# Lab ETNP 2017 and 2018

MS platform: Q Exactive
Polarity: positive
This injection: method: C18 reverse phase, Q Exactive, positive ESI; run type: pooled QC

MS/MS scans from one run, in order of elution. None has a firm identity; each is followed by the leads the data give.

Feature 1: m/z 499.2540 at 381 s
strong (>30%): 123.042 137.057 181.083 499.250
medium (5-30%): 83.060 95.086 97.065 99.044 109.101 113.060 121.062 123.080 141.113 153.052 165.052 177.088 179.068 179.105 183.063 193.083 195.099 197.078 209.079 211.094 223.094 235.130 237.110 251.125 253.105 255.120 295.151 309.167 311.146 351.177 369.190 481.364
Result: C23H40NaO10+; most likely C23H40O10 as [M+Na]+. No structure assigned. Estimated probability 0.75.

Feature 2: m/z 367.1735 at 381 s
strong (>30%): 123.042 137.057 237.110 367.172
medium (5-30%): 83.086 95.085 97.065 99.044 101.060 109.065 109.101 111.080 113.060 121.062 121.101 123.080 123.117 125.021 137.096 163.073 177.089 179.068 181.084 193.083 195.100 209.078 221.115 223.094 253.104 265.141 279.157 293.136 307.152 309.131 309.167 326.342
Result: Mass differences fit C2H4O2 to 307.152. Tentative composition C17H28NaO7+. Estimated probability 0.76.

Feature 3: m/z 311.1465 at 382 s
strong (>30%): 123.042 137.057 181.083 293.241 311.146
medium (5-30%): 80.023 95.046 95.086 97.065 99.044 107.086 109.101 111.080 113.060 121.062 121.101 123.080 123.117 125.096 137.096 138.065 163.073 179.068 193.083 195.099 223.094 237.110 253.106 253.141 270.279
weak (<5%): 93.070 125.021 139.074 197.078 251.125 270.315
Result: Tentative composition C14H24NaO6+. Estimated probability 0.64.

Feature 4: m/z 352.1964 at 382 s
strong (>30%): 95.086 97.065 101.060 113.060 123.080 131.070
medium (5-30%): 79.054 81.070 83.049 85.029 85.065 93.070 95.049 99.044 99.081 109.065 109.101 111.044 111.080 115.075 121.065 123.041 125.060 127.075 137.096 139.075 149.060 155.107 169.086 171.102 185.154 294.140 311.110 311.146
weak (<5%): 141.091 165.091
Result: C15H30NO8+; most likely C15H26O8 as [M+NH4]+. No structure assigned. Estimated probability 0.88.

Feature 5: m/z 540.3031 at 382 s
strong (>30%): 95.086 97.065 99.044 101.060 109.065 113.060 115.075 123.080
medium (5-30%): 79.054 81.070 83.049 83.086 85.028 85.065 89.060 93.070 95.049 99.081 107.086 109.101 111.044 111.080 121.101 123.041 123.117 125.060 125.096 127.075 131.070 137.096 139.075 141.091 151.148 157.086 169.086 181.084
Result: Tentative composition C24H46NO12+. This scan alone may not settle the call. Estimated probability 0.73.

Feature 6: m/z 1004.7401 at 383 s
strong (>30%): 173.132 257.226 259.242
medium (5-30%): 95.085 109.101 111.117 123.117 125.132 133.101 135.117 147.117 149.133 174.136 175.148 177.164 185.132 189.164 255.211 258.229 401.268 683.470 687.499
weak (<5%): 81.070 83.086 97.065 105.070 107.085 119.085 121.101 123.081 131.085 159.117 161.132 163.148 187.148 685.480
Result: Tentative composition C65H98NO7+. Estimated probability 0.54.

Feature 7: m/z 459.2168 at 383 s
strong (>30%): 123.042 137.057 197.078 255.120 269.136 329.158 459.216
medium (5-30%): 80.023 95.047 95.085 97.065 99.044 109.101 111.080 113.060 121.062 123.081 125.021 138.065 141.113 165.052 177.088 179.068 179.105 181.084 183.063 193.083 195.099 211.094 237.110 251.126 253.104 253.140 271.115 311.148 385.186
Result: Reads as magnesium adduct ion (MgC16H38N3O8Cl+). Estimated probability 0.57.

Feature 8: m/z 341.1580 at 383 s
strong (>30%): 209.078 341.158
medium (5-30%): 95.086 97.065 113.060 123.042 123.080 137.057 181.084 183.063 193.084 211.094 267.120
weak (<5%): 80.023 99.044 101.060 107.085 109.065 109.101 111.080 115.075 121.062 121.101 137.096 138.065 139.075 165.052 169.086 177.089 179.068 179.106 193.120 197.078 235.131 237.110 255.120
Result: C15H26NaO7+; most likely C15H26O7 as [M+Na]+. No structure assigned. Estimated probability 0.73.
